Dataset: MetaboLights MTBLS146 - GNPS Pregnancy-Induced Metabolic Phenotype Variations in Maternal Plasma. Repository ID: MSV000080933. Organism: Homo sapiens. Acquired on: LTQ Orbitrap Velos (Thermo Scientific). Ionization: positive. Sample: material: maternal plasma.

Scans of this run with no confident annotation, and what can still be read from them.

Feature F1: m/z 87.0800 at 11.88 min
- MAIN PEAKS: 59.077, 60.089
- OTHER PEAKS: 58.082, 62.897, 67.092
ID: Ion formula probably C5H11O+. This scan alone may not settle the call. Much of the strong signal is not assigned to this ion.

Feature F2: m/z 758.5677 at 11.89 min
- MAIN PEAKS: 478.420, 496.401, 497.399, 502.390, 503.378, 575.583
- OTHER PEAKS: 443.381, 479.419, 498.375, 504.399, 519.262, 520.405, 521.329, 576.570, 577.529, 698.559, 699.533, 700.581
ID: Ion formula probably C42H81NO8P+. This scan alone may not settle the call.
Peaks:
  479.419 C27H60O4P+
  496.401 C29H54NO5+
  497.399 C26H58O6P+
  521.329 C26H50O8P+
  576.570 C38H74NO2+

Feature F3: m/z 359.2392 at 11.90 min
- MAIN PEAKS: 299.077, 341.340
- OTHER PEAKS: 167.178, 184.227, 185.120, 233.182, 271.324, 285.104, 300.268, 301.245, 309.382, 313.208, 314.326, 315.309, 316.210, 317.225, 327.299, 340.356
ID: Likely siloxane background ion. This scan alone may not settle the call.
